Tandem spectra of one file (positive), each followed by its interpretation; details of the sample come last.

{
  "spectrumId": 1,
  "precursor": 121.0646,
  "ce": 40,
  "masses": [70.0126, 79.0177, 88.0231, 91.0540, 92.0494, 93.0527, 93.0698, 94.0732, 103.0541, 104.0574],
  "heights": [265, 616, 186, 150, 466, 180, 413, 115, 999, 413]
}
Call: Mass differences fit H2O to 103.0541, CO to 93.0698, C3H6 to 79.0177. Small ions: 103.0541 C8H7+, 93.0698 C7H9+, 92.0494 C6H6N+, 91.0540 C7H7+, 79.0177 C5H3O+. The spectrum may be mixed. It comes off at 4.9 min.

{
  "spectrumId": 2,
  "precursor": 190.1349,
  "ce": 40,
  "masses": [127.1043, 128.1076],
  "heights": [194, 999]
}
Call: Ion formula probably C9H18NO3+. The selected precursor is its M+2 isotope peak. It comes off at 4.9 min.

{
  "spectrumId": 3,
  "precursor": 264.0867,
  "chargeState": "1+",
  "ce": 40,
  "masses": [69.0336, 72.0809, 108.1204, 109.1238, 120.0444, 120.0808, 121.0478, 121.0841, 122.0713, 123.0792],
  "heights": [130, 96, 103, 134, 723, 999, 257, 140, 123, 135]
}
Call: Small ions: 122.0713 C6H8N3+, 120.0808 C8H10N+, 69.0336 C4H5O+. It comes off at 4.8 min.

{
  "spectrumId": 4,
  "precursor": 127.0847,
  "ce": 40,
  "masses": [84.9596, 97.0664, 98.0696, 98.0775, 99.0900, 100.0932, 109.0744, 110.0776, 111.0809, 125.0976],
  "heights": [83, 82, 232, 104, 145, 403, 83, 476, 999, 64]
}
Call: No annotation. The spectrum may be mixed. It comes off at 4.9 min.

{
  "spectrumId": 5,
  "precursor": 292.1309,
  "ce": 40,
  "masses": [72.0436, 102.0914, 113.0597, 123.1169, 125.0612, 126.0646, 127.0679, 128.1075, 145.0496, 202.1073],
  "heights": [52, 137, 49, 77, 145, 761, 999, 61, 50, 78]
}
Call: Small ions: 128.1075 C7H14NO+, 123.1169 C9H15+, 102.0914 C5H12NO+. It comes off at 4.7 min.

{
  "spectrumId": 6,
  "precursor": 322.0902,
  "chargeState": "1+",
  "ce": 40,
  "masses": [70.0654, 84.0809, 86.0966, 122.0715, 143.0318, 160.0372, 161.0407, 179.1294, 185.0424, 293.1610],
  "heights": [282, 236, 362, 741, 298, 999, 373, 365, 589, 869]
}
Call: Mass differences fit C6H10O5 to 160.0372. Small ions: 122.0715 C6H8N3+, 86.0966 C5H12N+, 84.0809 C5H10N+, 70.0654 C4H8N+. It comes off at 4.9 min.

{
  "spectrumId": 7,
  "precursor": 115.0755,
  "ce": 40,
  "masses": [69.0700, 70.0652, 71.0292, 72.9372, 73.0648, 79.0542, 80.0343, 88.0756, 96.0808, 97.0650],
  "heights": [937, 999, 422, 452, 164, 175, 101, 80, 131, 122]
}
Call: Mass differences fit H2O to 97.0650, 2 H2O to 79.0542, C2H2O to 73.0648, CH2O2 to 69.0700. Small ions: 97.0650 C6H9O+, 73.0648 C4H9O+, 70.0652 C4H8N+, 69.0700 C5H9+. It comes off at 4.7 min.

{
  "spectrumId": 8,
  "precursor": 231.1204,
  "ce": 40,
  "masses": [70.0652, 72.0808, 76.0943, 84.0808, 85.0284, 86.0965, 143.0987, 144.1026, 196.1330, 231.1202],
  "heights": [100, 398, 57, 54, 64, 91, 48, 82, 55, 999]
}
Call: Small ions: 86.0965 C5H12N+, 84.0808 C5H10N+, 72.0808 C4H10N+, 70.0652 C4H8N+. It comes off at 4.8 min.

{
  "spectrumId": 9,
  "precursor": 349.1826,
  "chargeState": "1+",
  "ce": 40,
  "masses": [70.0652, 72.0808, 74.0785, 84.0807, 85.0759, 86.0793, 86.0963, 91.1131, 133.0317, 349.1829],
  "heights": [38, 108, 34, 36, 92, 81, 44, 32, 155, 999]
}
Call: Small ions: 86.0963 C5H12N+, 85.0759 C4H9N2+, 84.0807 C5H10N+, 72.0808 C4H10N+, 70.0652 C4H8N+. It comes off at 4.9 min.

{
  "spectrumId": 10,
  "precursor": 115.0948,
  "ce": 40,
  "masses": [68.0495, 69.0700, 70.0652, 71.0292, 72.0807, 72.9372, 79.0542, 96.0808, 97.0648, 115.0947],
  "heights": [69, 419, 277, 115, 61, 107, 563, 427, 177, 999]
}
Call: Ion formula C6H12NO+; adduct and structure open. The selected precursor is its M+1 isotope peak. It comes off at 4.8 min.

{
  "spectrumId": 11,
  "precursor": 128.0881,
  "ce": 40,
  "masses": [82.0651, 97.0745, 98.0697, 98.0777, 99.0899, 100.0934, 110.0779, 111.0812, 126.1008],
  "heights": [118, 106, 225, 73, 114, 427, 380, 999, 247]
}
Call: Mass differences fit H2O to 110.0779, CO to 100.0934. The spectrum may be mixed. It comes off at 4.9 min.

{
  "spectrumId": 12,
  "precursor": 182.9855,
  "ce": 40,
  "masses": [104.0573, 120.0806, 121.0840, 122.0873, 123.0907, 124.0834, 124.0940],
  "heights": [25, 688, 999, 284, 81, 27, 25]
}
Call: Reads as inorganic or metal-containing ion. A better scan would help confirm this. The spectrum may be mixed. It comes off at 4.9 min.

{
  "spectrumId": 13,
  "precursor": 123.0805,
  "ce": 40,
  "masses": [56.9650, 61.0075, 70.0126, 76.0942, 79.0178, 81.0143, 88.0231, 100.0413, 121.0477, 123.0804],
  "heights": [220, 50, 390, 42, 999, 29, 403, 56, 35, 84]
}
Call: C8H11O+; most likely C8H10O as [M+H]+. No structure assigned. The spectrum may be mixed. It comes off at 4.8 min.

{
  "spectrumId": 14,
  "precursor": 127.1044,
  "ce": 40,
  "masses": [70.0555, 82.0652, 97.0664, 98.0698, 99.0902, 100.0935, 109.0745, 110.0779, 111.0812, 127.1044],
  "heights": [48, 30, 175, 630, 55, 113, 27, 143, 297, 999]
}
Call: Not annotated. The spectrum may be mixed. It comes off at 4.9 min.

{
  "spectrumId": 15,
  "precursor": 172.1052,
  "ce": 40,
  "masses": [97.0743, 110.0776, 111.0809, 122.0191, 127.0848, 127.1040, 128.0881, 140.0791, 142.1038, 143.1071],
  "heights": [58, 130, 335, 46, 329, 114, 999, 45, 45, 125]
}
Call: Mass differences fit CH3NO to 127.0848. It comes off at 4.9 min.

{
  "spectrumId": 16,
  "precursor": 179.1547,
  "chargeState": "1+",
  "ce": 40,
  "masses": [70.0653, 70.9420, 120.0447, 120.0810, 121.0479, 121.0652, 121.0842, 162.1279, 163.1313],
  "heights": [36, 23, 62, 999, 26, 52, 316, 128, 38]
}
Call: Mass differences fit NH3 to 162.1279, C3H9N to 120.0810. Ion formula probably C11H19N2+. The call may need more than this one scan. It comes off at 4.9 min.

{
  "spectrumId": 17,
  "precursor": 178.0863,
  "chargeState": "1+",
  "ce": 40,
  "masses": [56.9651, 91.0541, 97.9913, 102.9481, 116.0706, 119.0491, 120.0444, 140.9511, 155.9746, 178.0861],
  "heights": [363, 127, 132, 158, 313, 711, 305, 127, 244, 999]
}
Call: Ion formula C10H12NO2+; adduct and structure open. It comes off at 4.8 min.

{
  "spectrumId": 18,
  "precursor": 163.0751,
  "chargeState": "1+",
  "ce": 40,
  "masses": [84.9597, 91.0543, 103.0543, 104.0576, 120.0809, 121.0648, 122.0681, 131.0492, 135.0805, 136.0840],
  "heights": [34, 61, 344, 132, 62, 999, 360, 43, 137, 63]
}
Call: Mass differences fit CO to 135.0805, C2H2O to 121.0648, C2H4O2 to 103.0543. Small ions: 135.0805 C9H11O+, 121.0648 C8H9O+, 103.0543 C8H7+, 91.0543 C7H7+. It comes off at 4.9 min.

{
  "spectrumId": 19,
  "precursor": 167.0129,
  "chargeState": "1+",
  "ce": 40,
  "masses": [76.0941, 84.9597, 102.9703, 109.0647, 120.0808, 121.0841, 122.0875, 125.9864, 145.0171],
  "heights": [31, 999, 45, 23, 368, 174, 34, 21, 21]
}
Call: Probably not a sample metabolite as such: calcium adduct ion, CaC5H7N2O2+. It comes off at 4.8 min.

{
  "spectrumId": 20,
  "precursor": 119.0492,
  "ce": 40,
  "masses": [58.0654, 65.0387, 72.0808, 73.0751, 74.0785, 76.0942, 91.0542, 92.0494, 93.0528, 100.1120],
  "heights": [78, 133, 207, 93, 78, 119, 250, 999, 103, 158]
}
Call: Ion formula C8H7O+; adduct and structure open. May be an in-source fragment. The spectrum may be mixed. It comes off at 4.8 min.

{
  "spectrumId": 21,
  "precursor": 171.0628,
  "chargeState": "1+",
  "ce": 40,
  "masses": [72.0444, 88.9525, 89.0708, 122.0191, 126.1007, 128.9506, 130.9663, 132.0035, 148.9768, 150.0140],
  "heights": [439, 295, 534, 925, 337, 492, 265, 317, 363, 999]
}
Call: Ion formula probably C6H12NaO4+. This ion alone may not settle the call. Some main peaks are unassigned, so the spectrum may be mixed. The spectrum may be mixed. It comes off at 4.8 min.

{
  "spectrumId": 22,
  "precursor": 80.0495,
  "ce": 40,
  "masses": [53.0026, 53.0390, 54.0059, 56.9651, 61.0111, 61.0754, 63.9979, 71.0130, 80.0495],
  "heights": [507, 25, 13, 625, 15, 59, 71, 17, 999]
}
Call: Ion formula probably C5H6N+. The call may need more than this one scan. It comes off at 4.8 min.

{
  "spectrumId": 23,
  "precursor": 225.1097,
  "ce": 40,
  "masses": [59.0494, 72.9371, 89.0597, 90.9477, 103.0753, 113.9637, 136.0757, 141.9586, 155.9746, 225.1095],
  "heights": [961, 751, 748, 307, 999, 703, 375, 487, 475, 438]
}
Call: Ion formula probably C10H18NaO4+. The call may need more than this one scan. Some main peaks are unassigned, so the spectrum may be mixed. It comes off at 4.8 min.

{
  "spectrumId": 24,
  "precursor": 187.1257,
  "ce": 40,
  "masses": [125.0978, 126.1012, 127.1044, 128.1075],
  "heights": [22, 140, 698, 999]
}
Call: Mass differences fit C2H4O2 to 127.1044. It comes off at 4.9 min.

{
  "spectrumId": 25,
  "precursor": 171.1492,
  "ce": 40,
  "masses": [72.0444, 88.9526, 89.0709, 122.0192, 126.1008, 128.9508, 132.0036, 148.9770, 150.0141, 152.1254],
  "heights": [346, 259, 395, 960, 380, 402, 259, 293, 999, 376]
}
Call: Ion formula probably C9H19N2O+. The call may need more than this one scan. Some main peaks are unassigned, so the spectrum may be mixed. The spectrum may be mixed. It comes off at 4.8 min.

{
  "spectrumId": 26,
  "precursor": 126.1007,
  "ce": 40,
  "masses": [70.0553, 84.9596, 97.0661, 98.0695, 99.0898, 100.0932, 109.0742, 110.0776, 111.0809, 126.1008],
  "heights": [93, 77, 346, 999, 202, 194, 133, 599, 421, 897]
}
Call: Mass differences fit C2H4 to 98.0695. The spectrum may be mixed. It comes off at 4.9 min.

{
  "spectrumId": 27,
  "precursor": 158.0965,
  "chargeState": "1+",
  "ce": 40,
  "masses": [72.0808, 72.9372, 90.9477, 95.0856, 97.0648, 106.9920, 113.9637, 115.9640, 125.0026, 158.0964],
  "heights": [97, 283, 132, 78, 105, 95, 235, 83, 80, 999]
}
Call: No confident match or formula. It comes off at 4.8 min.

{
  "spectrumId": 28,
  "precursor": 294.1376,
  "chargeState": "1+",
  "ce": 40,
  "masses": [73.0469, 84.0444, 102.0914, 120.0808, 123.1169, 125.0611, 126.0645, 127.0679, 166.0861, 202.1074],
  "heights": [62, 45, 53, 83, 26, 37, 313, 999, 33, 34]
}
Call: Small ions: 120.0808 C8H10N+, 102.0914 C5H12NO+. It comes off at 4.7 min.

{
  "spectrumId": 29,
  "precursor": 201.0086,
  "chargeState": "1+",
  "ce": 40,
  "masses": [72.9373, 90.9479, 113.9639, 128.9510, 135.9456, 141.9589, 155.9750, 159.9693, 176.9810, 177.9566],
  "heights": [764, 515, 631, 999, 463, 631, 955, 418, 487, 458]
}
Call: Reads as inorganic or metal-containing ion. It comes off at 4.9 min.

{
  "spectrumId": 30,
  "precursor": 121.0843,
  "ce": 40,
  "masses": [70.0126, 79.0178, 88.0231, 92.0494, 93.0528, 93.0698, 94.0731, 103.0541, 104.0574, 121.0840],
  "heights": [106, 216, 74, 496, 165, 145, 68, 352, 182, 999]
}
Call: Mass differences fit NH3 to 104.0574. Ion formula C8H10N+; adduct and structure open. The selected precursor is its M+1 isotope peak. It comes off at 4.9 min.

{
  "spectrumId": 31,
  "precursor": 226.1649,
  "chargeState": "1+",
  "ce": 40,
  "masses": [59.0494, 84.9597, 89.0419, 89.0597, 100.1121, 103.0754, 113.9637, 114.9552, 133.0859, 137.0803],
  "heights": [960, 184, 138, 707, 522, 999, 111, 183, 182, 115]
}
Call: Assigned ions: 103.0754 C5H11O2+, 59.0494 C3H7O+. Ion formula probably C9H24NO5+. It comes off at 4.8 min.

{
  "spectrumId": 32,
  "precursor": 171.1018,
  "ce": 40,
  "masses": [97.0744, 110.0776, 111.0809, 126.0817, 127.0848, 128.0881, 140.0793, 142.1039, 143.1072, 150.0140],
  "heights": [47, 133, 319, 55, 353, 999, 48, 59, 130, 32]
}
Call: Mass differences fit CO to 143.1072, C2H4O2 to 111.0809. Small ions: 143.1072 C8H15O2+, 111.0809 C7H11O+. It comes off at 4.9 min.

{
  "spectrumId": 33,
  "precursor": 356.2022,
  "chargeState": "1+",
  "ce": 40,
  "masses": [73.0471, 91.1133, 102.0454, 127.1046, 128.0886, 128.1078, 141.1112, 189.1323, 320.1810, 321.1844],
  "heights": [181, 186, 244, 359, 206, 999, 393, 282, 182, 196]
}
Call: Mass differences fit 2 H2O to 320.1810. It comes off at 4.9 min.

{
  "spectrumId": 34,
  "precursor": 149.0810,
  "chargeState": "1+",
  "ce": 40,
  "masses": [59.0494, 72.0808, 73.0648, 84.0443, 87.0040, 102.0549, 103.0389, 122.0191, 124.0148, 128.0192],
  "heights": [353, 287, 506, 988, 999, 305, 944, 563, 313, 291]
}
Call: Mass differences fit C2H6O to 103.0389. Small ions: 103.0389 C4H7O3+, 102.0549 C4H8NO2+, 84.0443 C4H6NO+, 73.0648 C4H9O+, 72.0808 C4H10N+, 59.0494 C3H7O+. It comes off at 4.8 min.

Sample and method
Organism: Caenorhabditis elegans
This injection: treatment: heat shock; method: positive mode; extract: Unfractionated
Project: Heatshock response of C. elegans using IROA (II)
